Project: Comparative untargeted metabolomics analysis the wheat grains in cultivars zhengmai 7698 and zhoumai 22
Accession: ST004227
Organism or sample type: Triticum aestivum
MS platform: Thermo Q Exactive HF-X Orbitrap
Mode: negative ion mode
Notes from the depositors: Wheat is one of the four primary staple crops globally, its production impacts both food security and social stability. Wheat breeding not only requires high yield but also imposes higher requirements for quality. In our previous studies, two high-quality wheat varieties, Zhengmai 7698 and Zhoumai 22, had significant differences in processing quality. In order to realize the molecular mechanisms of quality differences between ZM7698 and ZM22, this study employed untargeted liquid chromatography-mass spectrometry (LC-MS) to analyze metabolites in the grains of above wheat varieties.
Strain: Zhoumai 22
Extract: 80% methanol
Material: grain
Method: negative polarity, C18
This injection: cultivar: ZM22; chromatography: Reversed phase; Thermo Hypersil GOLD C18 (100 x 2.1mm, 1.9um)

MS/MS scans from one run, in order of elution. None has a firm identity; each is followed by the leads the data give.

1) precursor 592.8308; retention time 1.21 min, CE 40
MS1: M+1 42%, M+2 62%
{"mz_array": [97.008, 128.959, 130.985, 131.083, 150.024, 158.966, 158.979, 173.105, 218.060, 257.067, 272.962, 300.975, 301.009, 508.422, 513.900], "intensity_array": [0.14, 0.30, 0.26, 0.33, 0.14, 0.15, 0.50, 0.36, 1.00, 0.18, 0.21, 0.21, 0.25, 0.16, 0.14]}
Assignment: Reads as inorganic or metal-containing ion. A better scan would help confirm this.

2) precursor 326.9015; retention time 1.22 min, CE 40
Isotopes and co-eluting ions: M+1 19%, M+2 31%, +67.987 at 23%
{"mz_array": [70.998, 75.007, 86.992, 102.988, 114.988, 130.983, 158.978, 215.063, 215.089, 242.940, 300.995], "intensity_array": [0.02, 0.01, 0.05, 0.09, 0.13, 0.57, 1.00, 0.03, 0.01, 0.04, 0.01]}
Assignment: Reads as inorganic or metal-containing ion.

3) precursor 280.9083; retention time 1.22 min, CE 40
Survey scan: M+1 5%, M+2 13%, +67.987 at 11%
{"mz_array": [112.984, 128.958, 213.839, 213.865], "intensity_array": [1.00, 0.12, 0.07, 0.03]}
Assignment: Reads as inorganic or metal-containing ion.

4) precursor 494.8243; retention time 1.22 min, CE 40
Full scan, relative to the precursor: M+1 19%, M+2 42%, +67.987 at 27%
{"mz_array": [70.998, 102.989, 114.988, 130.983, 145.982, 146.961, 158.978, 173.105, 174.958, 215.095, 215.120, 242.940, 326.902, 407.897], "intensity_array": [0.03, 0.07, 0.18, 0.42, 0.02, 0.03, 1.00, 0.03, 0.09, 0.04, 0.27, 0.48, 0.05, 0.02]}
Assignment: Reads as inorganic or metal-containing ion.

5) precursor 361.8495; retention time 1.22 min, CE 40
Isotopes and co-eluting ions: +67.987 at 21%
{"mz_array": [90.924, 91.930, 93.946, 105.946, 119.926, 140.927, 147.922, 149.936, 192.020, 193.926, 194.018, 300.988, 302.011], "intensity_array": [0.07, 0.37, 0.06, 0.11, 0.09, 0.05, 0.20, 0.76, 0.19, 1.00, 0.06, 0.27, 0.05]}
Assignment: Reads as inorganic or metal-containing ion.

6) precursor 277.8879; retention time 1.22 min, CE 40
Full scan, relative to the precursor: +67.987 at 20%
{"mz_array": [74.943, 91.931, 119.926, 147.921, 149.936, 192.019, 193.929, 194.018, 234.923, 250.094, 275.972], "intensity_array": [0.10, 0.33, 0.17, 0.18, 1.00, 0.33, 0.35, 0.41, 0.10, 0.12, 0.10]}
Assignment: Reads as inorganic or metal-containing ion.

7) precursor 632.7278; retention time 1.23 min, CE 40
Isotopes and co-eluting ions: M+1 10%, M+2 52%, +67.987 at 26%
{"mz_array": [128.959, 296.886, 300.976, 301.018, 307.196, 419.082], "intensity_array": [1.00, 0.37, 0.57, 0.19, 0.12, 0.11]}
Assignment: Reads as inorganic or metal-containing ion.

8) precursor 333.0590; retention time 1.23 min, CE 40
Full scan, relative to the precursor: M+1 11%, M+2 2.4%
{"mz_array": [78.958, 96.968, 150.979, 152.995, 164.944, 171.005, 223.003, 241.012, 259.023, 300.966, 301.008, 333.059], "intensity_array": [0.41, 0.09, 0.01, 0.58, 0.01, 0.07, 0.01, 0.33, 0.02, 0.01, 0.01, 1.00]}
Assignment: Neutral losses: C6H10O5 to 171.005, C6H12O6 to 152.995.

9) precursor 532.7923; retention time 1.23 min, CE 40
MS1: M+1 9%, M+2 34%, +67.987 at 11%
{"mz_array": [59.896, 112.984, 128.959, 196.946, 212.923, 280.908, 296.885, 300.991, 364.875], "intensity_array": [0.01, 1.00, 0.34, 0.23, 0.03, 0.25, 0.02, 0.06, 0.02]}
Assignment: Reads as inorganic or metal-containing ion.

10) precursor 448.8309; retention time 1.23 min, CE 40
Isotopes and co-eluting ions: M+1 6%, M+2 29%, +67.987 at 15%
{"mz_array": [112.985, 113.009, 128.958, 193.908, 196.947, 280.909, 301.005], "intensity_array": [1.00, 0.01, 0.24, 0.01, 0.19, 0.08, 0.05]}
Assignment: Reads as inorganic or metal-containing ion.

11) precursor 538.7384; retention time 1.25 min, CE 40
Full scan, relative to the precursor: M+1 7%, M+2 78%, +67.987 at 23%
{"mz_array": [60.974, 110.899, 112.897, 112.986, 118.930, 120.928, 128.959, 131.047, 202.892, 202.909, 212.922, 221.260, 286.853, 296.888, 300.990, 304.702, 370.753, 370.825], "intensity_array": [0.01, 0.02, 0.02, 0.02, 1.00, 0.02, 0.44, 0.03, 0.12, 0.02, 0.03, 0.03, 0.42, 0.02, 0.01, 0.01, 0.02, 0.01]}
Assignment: Reads as inorganic or metal-containing ion.

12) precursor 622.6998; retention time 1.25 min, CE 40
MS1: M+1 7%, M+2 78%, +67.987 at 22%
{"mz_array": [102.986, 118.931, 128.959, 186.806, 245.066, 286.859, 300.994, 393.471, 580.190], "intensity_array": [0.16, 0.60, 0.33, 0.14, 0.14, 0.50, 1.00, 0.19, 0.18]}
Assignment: Reads as inorganic or metal-containing ion. A better scan would help confirm this.

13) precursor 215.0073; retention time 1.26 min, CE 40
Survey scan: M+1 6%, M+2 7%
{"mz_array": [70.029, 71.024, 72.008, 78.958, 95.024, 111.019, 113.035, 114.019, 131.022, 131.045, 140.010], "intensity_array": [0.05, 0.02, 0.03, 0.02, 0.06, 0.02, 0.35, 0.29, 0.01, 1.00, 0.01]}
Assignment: No confident match or formula.

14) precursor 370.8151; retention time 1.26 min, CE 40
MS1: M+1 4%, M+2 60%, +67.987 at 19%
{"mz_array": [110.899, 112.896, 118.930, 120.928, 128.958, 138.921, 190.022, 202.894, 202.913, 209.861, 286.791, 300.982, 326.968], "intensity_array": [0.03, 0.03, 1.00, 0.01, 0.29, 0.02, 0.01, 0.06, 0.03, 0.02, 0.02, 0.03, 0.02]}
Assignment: Reads as inorganic or metal-containing ion.

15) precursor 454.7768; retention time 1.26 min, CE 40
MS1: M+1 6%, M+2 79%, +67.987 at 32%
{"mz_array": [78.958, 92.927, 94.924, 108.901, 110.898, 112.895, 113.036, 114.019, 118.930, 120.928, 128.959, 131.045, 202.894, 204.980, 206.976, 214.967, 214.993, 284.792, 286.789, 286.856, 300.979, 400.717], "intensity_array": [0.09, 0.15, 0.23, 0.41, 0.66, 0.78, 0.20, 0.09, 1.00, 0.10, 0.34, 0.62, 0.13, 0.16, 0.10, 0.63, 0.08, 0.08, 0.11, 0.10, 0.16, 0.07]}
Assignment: Reads as inorganic or metal-containing ion.

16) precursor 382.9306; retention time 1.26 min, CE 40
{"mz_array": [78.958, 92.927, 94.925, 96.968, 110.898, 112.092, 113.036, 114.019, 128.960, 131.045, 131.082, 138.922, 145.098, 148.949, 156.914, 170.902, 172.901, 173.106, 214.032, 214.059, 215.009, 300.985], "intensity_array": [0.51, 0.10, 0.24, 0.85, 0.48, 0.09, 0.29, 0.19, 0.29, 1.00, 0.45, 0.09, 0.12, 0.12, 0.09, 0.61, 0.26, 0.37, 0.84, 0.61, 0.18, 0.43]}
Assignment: Reads as inorganic or metal-containing ion. The spectrum may be mixed.

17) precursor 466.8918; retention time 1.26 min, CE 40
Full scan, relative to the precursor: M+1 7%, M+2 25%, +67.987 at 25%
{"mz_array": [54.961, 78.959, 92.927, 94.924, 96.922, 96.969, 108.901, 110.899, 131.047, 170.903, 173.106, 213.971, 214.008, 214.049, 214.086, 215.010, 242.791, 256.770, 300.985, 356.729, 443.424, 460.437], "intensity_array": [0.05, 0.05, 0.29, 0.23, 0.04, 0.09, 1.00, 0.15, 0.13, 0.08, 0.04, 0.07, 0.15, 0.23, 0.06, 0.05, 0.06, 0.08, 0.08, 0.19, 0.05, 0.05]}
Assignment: Reads as inorganic or metal-containing ion.

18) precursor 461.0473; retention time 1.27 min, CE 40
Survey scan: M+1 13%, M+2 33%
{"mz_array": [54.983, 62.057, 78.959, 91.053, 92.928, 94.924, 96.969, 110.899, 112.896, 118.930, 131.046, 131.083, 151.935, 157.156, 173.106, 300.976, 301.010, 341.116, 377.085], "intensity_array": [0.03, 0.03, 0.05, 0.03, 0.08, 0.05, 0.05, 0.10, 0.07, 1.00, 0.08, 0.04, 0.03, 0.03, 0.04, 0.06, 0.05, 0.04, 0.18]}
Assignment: Reads as inorganic or metal-containing ion.

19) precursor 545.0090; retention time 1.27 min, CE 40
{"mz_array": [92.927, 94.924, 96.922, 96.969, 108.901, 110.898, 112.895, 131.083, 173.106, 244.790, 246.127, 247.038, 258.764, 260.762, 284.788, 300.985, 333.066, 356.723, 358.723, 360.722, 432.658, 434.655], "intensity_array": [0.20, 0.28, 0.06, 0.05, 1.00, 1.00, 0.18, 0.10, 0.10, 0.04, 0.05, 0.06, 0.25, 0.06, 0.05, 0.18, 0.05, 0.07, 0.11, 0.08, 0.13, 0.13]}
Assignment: Reads as inorganic or metal-containing ion. The spectrum may be mixed.

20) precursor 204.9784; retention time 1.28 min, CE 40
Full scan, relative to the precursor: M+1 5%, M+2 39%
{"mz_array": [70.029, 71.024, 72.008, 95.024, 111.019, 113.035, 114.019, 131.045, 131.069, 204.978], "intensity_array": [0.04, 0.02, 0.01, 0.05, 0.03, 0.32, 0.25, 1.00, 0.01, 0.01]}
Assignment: Not annotated.

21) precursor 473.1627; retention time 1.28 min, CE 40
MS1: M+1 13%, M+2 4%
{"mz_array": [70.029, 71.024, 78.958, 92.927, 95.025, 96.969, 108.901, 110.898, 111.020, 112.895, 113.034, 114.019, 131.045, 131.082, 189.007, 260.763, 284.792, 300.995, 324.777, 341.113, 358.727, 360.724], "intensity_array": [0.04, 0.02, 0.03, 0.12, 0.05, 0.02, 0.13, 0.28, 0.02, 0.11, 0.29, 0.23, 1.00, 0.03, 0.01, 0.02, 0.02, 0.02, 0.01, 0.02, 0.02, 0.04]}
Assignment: No annotation.

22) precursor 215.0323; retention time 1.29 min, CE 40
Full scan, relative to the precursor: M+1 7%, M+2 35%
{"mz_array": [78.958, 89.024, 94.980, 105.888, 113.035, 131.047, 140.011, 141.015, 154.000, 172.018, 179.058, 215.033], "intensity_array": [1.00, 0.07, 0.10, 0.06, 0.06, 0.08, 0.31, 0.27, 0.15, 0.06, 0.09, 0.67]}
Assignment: Not annotated.
